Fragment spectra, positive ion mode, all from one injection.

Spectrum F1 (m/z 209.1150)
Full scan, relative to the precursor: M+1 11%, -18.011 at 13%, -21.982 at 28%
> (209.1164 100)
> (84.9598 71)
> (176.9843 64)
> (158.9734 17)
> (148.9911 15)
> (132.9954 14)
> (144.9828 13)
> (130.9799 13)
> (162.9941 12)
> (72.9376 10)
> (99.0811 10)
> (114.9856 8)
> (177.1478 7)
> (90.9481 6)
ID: Ion formula C10H18NaO3+; adduct and structure open. This ion alone may not settle the call. Some main peaks are unassigned, so the spectrum may be mixed. Retention 10.5 min. CE 32.

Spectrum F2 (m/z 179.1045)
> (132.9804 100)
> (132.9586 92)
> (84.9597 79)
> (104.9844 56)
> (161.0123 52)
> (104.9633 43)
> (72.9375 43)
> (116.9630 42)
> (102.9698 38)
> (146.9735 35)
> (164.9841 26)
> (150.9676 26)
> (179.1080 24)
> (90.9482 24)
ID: Ion formula probably C9H16NaO2+. This ion alone may not settle the call. Some main peaks are unassigned, so the spectrum may be mixed. The spectrum may be mixed. Retention 10.5 min. CE 32.

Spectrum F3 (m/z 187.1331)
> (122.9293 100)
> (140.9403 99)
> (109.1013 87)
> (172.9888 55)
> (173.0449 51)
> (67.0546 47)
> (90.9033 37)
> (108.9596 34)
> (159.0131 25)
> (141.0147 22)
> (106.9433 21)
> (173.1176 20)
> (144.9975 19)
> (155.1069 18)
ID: Likely formula C10H18O3 ([M+H]+, ion C10H19O3+). Some main peaks are unassigned, so the spectrum may be mixed. The spectrum may be mixed. Retention 10.5 min. CE 32.

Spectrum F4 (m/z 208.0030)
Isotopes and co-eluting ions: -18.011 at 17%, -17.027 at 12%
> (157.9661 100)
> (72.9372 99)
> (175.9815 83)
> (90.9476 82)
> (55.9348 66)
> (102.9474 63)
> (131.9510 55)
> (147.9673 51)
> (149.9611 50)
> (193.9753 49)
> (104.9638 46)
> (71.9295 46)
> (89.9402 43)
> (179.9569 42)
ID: Reads as inorganic or metal-containing ion. Retention 10.5 min. CE 32.

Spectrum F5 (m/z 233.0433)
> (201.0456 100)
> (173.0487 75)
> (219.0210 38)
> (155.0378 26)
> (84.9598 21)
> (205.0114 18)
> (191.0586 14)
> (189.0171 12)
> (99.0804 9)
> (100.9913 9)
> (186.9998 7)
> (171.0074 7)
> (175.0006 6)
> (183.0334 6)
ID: No formula scored well. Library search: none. The spectrum may be mixed. Retention 10.5 min. CE 32.

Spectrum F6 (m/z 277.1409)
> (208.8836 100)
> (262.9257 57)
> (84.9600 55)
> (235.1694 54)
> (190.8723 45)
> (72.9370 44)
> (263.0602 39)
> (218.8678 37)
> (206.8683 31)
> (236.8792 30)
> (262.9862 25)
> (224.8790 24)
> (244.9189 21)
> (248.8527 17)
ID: Reads as inorganic or metal-containing ion. The spectrum may be mixed. Retention 10.5 min. CE 32.

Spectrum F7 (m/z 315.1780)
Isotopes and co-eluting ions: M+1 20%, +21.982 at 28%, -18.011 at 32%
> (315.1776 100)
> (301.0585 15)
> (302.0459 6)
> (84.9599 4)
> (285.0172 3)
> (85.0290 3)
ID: Ion formula probably C20H25O3+. The selected precursor is its M+2 isotope peak. Retention 10.5 min. CE 32.

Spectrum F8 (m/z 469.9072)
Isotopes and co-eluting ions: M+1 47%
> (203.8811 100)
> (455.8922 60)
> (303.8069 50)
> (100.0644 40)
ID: Reads as inorganic or metal-containing ion. Retention 10.5 min. CE 32.

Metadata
Organism or sample type: Homo sapiens
Instrument: Thermo Q Exactive HF-X Orbitrap
Preparation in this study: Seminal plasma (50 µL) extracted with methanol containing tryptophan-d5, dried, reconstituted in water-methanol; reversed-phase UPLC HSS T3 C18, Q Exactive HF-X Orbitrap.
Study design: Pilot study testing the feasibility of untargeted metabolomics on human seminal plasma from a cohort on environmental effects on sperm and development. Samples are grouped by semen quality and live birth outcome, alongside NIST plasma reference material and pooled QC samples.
Material: NIST SRM 1950 blood plasma
Run type: standard
Run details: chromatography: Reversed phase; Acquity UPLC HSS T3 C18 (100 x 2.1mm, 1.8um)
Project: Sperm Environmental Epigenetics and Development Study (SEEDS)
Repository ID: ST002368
